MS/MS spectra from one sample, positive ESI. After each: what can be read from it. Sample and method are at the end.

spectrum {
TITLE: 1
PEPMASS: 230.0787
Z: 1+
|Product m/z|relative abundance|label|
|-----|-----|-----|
|67.0547|31|C5H7+ (loss of C6H6NNaO3)|
|72.0811|57|C4H10N+ (loss of C7H3NaO3)|
|81.0701|52|C6H9+ (loss of C5H4NNaO3)|
|86.0966|38||
|93.0700|30|C7H9+ (loss of C4H4NNaO3)|
|95.0856|38|C7H11+ (loss of C4H2NNaO3)|
|97.0649|47|C6H9O+ (loss of C5H4NNaO2)|
|121.1013|27||
|133.1011|29|C10H13+ (loss of CNNaO3)|
|149.0963|35|C10H13O+ (loss of CNNaO2)|
|194.1174|28||
|195.1379|62||
|213.1475|42||
|230.0790|100|C11H13NNaO3+ precursor|
}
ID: C11H13NNaO3+; most likely C11H13NO3 as [M+Na]+. No structure assigned. Another ion of the same compound would help confirm this. (p = 0.78). It comes off at 2.3 min.

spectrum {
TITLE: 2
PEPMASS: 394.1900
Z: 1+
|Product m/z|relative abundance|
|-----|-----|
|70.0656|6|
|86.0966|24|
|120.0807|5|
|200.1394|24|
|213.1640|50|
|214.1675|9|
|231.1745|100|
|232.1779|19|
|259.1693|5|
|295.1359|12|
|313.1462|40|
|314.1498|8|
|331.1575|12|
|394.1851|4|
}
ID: Fragments with one fitting formula: 86.0966 C5H12N+, 70.0656 C4H8N+. Possible markers: 86.0966 (leucine or isoleucine immonium). It comes off at 2.4 min.

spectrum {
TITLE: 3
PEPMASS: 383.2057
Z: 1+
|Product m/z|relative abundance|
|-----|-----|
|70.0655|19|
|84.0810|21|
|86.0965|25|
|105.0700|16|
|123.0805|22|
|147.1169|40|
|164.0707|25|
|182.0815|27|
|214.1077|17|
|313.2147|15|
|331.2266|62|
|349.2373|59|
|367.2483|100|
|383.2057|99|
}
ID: Fragments with one fitting formula: 147.1169 C11H15+, 105.0700 C8H9+, 86.0965 C5H12N+, 84.0810 C5H10N+, 70.0655 C4H8N+. Possible markers: 86.0965 (leucine or isoleucine immonium), 84.0810 (lysine or pipecolate immonium), 70.0655 (proline immonium). It comes off at 2.4 min.

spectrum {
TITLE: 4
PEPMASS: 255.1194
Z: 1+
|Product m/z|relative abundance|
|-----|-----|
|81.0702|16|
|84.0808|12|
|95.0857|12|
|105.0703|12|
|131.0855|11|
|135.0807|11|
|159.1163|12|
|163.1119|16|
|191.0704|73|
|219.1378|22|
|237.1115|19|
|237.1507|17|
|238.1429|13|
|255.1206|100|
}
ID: Fragments with one fitting formula: 131.0855 C10H11+, 105.0703 C8H9+, 95.0857 C7H11+, 81.0702 C6H9+. It comes off at 2.4 min.

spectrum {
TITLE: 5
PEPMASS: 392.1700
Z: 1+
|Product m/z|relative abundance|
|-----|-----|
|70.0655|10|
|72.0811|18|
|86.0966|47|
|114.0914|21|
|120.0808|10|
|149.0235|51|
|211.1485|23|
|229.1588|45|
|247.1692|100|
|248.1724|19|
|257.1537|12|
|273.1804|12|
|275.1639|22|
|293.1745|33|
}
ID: Formula candidates: C20H26NO7+ (85% of fragment height). Under C20H26NO7+: main product ions: 293.1745 C17H25O4+, 275.1639 C17H23O3+, 257.1537 C17H21O2+, 247.1692 C16H23O2+, 229.1588 C16H21O+, 211.1485 C16H19+, 149.0235 C8H5O3+. It comes off at 2.3 min.

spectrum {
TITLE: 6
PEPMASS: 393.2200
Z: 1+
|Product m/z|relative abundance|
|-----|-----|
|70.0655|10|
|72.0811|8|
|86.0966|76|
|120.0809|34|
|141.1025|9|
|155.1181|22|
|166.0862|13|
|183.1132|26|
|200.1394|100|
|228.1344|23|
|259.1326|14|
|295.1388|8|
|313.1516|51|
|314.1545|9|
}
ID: Fragments with one fitting formula: 120.0809 C8H10N+, 86.0966 C5H12N+, 72.0811 C4H10N+, 70.0655 C4H8N+. Possible markers: 120.0809 (phenylalanine immonium), 86.0966 (leucine or isoleucine immonium). It comes off at 2.5 min.

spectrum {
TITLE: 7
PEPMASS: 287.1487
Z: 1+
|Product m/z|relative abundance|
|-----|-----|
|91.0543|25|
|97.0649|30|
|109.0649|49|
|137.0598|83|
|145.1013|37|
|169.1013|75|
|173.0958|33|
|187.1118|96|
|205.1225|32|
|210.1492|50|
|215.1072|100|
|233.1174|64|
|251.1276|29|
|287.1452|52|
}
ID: Formula candidates: C14H23O6+ (94% of fragment height). The first would be C14H22O6 as [M+H]+. Under C14H23O6+: fragment formulas: 251.1276 C14H19O4+, 233.1174 C14H17O3+, 215.1072 C14H15O2+, 205.1225 C13H17O2+, 187.1118 C13H15O+, 173.0958 C12H13O+, 169.1013 C13H13+, 145.1013 C11H13+, 137.0598 C8H9O2+, 109.0649 C7H9O+, 97.0649 C6H9O+, 91.0543 C7H7+. Neutral losses: 2 H2O to 251.1276, 3 H2O to 233.1174. It comes off at 2.4 min.

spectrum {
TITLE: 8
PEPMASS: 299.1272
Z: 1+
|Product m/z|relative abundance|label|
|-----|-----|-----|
|107.0492|62|C7H7O+ (loss of C11H12O3)|
|121.0649|40|C8H9O+ (loss of C10H10O3)|
|123.0441|99|C7H7O2+ (loss of C11H12O2)|
|133.0648|63|C9H9O+ (loss of C9H10O3)|
|137.0597|27|C8H9O2+ (loss of C10H10O2)|
|149.0599|46|C9H9O2+ (loss of C9H10O2)|
|157.0651|14|C11H9O+ (loss of C7H10O3)|
|161.0598|35|C10H9O2+ (loss of C8H10O2)|
|171.0806|14|C12H11O+ (loss of C6H8O3)|
|173.0598|14|C11H9O2+ (loss of C7H10O2)|
|187.0753|13|C12H11O2+ (loss of C6H8O2)|
|281.1168|100|C18H17O3+ (loss of H2O)|
|282.1204|24||
|299.1234|11||
}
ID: C18H19O4+; most likely C18H18O4 as [M+H]+. No structure assigned. (p = 0.79). It comes off at 2.4 min.
Possible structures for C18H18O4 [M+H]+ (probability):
- Enterolactone, O=C1OCC(Cc2cccc(O)c2)C1Cc1cccc(O)c1, p=40%
- none of these, p=60%

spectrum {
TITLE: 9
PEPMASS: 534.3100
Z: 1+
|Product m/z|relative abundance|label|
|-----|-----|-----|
|70.0656|58||
|72.0811|35||
|84.0810|26||
|86.0967|61||
|87.0443|38|C4H7O2+|
|89.0599|78|C4H9O2+|
|103.0390|100|C4H7O3+|
|120.0807|13||
|129.1024|14||
|133.0860|50|C6H13O3+|
|173.1298|8||
|177.1125|14|C8H17O4+|
|263.1385|28||
|534.3161|26|C22H48NO13+ precursor|
}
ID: Ion formula probably C22H48NO13+. (p = 0.54). It comes off at 2.4 min.

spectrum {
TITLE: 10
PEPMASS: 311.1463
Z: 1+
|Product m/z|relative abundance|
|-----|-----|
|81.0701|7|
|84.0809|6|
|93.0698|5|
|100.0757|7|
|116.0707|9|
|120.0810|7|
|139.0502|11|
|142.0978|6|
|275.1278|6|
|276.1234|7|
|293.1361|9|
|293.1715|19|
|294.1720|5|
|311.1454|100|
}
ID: Neutral losses: H2O to 293.1361. Fragments with one fitting formula: 139.0502 C6H7N2O2+, 120.0810 C8H10N+, 116.0707 C5H10NO2+, 93.0698 C7H9+, 84.0809 C5H10N+, 81.0701 C6H9+. Possible markers: 120.0810 (phenylalanine immonium), 84.0809 (lysine or pipecolate immonium). It comes off at 2.5 min.

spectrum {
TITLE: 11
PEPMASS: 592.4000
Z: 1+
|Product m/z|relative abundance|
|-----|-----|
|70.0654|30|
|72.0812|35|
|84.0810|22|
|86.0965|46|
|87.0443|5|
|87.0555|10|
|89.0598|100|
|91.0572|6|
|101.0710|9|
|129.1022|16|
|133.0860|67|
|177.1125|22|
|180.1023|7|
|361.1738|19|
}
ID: Fragments with one fitting formula: 101.0710 C4H9N2O+, 89.0598 C4H9O2+, 87.0555 C3H7N2O+, 87.0443 C4H7O2+, 86.0965 C5H12N+, 84.0810 C5H10N+, 72.0812 C4H10N+, 70.0654 C4H8N+. Possible markers: 89.0598 (polyethylene glycol unit), 86.0965 (leucine or isoleucine immonium), 84.0810 (lysine or pipecolate immonium). It comes off at 2.5 min.

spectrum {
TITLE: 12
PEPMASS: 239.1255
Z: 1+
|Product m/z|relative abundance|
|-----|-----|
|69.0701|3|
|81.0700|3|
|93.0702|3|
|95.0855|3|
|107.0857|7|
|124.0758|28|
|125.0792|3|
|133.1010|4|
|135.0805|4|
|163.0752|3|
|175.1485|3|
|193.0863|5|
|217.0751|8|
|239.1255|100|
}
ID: Ion formula probably C11H20NaO4+. Another ion of the same compound would help confirm this. It comes off at 2.3 min.

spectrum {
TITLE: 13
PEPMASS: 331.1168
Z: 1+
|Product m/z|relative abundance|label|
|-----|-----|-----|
|81.0701|8|C6H9+|
|95.0856|7|C7H11+|
|105.0700|6|C8H9+|
|123.0442|14|C7H7O2+|
|149.0599|100|C9H9O2+ (loss of C9H10O4)|
|150.0631|8||
|157.1013|9|C12H13+ (loss of C6H6O6)|
|161.0598|7|C10H9O2+ (loss of C8H10O4)|
|161.0963|12|C11H13O+ (loss of C7H6O5)|
|165.0549|10|C9H9O3+ (loss of C9H10O3)|
|295.0964|9|C18H15O4+ (loss of 2 H2O)|
|295.2051|9||
|313.1070|10|C18H17O5+ (loss of H2O)|
|313.2161|14||
}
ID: C18H19O6+; most likely C18H18O6 as [M+H]+. No structure assigned. (p = 0.78). It comes off at 2.5 min.

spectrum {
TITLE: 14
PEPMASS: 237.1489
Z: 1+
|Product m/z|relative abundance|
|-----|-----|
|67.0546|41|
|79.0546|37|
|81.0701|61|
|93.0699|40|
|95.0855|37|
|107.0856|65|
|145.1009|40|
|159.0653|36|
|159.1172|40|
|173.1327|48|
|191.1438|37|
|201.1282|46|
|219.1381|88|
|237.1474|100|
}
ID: Neutral losses: H2O to 219.1381, 2 H2O to 201.1282, CH2O2 to 191.1438, CH2O2 + H2O to 173.1327. Fragments with one fitting formula: 173.1327 C13H17+, 159.1172 C12H15+, 145.1009 C11H13+, 107.0856 C8H11+, 95.0855 C7H11+, 93.0699 C7H9+, 81.0701 C6H9+, 79.0546 C6H7+, 67.0546 C5H7+. It comes off at 2.6 min.

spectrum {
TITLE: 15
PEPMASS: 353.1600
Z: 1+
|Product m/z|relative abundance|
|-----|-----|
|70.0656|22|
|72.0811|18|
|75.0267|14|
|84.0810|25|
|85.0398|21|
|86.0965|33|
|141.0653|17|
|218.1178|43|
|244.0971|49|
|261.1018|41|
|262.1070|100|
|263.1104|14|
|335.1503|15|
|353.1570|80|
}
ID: Formula candidates: C19H21N4O3+ (88% of fragment height). Neutral losses: H2O to 335.1503. Fragments with one fitting formula: 141.0653 C6H9N2O2+, 86.0965 C5H12N+, 85.0398 C3H5N2O+, 84.0810 C5H10N+, 72.0811 C4H10N+, 70.0656 C4H8N+. Possible markers: 86.0965 (leucine or isoleucine immonium), 84.0810 (lysine or pipecolate immonium), 70.0656 (proline immonium). It comes off at 2.3 min.

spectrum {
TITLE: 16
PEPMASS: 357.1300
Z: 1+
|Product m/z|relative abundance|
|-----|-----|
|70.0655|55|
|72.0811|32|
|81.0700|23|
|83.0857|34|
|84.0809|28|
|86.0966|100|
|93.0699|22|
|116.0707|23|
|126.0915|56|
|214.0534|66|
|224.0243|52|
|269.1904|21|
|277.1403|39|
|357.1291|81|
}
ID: Formula candidates: C16H25N2O3S2+ (92% of fragment height). Fragments with one fitting formula: 116.0707 C5H10NO2+, 93.0699 C7H9+, 86.0966 C5H12N+, 84.0809 C5H10N+, 83.0857 C6H11+, 81.0700 C6H9+, 72.0811 C4H10N+, 70.0655 C4H8N+. Possible markers: 86.0966 (leucine or isoleucine immonium), 84.0809 (lysine or pipecolate immonium), 70.0655 (proline immonium). It comes off at 2.4 min.

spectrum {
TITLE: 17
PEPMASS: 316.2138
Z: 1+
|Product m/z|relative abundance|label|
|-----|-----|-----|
|84.0810|22|C5H10N+|
|86.0966|30|C5H12N+|
|101.0599|6|C5H9O2+|
|107.0856|6|C8H11+|
|112.0758|26|C6H10NO+|
|128.0704|8|C6H10NO2+ (loss of C10H20O3)|
|130.0863|100|C6H12NO2+ (loss of C10H18O3)|
|149.0600|6|C9H9O2+ (loss of C7H21NO3)|
|149.0961|7|C10H13O+ (loss of C6H17NO4)|
|156.1386|16|C9H18NO+ (loss of C7H12O4)|
|157.1333|20||
|185.1289|8||
|298.1645|18||
|316.2121|39|C16H30NO5+ precursor|
}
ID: Ion formula probably C16H30NO5+. This spectrum alone may not be enough to confirm it. (p = 0.56). It comes off at 2.4 min.
Possible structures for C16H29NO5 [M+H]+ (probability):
- COC(=O)CCC(=O)OCCN1C(C)(C)CC(O)CC1(C)C, p=27%
- C=C(CC(=O)OC)OOCCN1C(C)(C)CC(O)CC1(C)C, p=3%
- none of these, p=70%

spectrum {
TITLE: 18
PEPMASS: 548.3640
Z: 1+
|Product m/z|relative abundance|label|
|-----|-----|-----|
|70.0655|16|C4H8N+|
|72.0812|11|C4H10N+|
|84.0809|9|C5H10N+|
|86.0966|19|C5H12N+|
|87.0443|9|C4H7O2+|
|89.0598|100|C4H9O2+|
|120.0810|8|C8H10N+|
|129.1020|6||
|133.0860|69|C6H13O3+|
|136.0759|8|C8H10NO+|
|177.1123|23|C8H17O4+|
|347.1584|5||
|503.3082|10|C22H47O12+ (loss of C2H7N)|
|548.3654|6|C24H54NO12+ precursor|
}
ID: Ion formula probably C24H54NO12+. (p = 0.66). It comes off at 2.4 min.

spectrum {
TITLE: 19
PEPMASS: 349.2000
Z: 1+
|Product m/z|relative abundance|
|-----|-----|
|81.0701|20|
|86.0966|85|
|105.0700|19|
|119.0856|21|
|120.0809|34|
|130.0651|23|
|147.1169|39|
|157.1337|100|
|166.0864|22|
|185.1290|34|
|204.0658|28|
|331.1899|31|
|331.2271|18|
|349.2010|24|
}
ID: Neutral losses: H2O to 331.1899. Fragments with one fitting formula: 147.1169 C11H15+, 130.0651 C9H8N+, 120.0809 C8H10N+, 119.0856 C9H11+, 105.0700 C8H9+, 86.0966 C5H12N+, 81.0701 C6H9+. Possible markers: 130.0651 (indole methylene), 120.0809 (phenylalanine immonium), 86.0966 (leucine or isoleucine immonium). It comes off at 2.5 min.

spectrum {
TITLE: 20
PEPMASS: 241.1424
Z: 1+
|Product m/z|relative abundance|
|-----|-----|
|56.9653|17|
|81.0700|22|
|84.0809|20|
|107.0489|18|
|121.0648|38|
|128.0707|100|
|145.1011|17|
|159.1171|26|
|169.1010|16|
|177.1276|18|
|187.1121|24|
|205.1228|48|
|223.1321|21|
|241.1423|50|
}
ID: Neutral losses: H2O to 223.1321. Fragments with one fitting formula: 84.0809 C5H10N+, 81.0700 C6H9+. Possible markers: 84.0809 (lysine or pipecolate immonium). It comes off at 2.5 min.

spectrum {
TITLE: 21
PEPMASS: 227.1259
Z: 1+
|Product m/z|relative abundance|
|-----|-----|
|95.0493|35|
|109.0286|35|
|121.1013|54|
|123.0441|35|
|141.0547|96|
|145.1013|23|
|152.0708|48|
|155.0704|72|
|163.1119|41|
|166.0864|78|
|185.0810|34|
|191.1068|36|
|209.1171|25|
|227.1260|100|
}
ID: No annotation. It comes off at 2.4 min.

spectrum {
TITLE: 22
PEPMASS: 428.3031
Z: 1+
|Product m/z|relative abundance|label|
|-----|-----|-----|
|70.0655|13||
|72.0810|10||
|81.0701|7|C6H9+|
|84.0809|8||
|86.0965|18||
|95.0855|7|C7H11+|
|109.1013|7|C8H13+|
|116.0710|7||
|311.2002|26|C21H27O2+ (loss of C2H15NO4)|
|312.2036|8||
|329.2106|15|C21H29O3+ (loss of C2H13NO3)|
|347.2220|13|C21H31O4+ (loss of C2H11NO2)|
|365.2327|100|C21H33O5+ (loss of C2H9NO)|
|366.2366|26||
}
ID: Ion formula probably C23H42NO6+. (p = 0.64). It comes off at 2.5 min.

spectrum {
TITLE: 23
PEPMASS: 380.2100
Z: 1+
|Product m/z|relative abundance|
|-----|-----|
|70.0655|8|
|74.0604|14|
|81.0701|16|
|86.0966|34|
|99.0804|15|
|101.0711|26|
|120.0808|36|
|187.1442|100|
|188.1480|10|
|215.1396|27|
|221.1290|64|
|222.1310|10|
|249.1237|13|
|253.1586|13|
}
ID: Fragments with one fitting formula: 120.0808 C8H10N+, 101.0711 C4H9N2O+, 86.0966 C5H12N+, 81.0701 C6H9+, 74.0604 C3H8NO+, 70.0655 C4H8N+. Possible markers: 120.0808 (phenylalanine immonium), 86.0966 (leucine or isoleucine immonium). It comes off at 2.5 min.

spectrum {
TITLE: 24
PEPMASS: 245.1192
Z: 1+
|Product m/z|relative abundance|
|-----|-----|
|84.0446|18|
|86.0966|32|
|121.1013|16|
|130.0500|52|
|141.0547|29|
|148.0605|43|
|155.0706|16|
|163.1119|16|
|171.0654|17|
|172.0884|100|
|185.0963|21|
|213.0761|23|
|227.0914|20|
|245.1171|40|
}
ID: Fragments with one fitting formula: 155.0706 C8H11O3+. It comes off at 2.4 min.

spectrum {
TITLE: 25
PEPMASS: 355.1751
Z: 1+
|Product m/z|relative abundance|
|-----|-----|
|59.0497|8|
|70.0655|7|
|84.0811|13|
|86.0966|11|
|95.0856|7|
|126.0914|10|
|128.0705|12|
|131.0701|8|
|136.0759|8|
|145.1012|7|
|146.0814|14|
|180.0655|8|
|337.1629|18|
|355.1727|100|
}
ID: Fragments with one fitting formula: 146.0814 C6H12NO3+, 145.1012 C11H13+, 95.0856 C7H11+, 86.0966 C5H12N+, 84.0811 C5H10N+, 70.0655 C4H8N+, 59.0497 C3H7O+. Possible markers: 86.0966 (leucine or isoleucine immonium), 84.0811 (lysine or pipecolate immonium), 70.0655 (proline immonium). It comes off at 2.5 min.

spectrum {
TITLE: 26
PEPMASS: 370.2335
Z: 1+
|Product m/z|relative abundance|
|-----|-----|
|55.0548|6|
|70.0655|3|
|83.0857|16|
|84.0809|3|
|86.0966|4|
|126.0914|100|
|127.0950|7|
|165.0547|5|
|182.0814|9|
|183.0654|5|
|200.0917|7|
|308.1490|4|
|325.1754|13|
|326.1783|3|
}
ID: Formula candidates: C18H32N3O5+ (87% of fragment height). Neutral losses: C2H7N to 325.1754. Fragments with one fitting formula: 83.0857 C6H11+, 55.0548 C4H7+. It comes off at 2.4 min.

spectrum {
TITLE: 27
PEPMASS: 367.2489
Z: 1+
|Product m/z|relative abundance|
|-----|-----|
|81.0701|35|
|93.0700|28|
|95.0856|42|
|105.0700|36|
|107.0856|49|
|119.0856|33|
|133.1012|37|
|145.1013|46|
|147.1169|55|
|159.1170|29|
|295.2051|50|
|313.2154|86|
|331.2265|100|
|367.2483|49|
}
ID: Neutral losses: 2 H2O to 331.2265. Fragments with one fitting formula: 159.1170 C12H15+, 147.1169 C11H15+, 145.1013 C11H13+, 133.1012 C10H13+, 119.0856 C9H11+, 107.0856 C8H11+, 105.0700 C8H9+, 95.0856 C7H11+, 93.0700 C7H9+, 81.0701 C6H9+. It comes off at 2.3 min.

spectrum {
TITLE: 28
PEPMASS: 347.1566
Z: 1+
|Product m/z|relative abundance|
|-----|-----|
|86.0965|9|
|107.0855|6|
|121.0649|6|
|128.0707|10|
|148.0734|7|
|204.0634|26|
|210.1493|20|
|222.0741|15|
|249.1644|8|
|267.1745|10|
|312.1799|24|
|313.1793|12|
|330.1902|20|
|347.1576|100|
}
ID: Fragments with one fitting formula: 107.0855 C8H11+, 86.0965 C5H12N+. Possible markers: 86.0965 (leucine or isoleucine immonium). It comes off at 2.4 min.

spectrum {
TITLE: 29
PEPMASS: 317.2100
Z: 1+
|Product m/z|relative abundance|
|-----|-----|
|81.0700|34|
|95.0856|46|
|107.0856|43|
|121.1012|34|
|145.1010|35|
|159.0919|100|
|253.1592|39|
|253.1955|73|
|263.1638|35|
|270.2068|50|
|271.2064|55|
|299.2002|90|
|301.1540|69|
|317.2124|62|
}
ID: Neutral losses: H2O to 299.2002. Fragments with one fitting formula: 145.1010 C11H13+, 107.0856 C8H11+, 95.0856 C7H11+, 81.0700 C6H9+. It comes off at 2.5 min.

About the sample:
Organism or sample type: Rattus norvegicus
Mass spectrometer: Q Exactive
Material: feces
Title: ONR RatStudy
Repository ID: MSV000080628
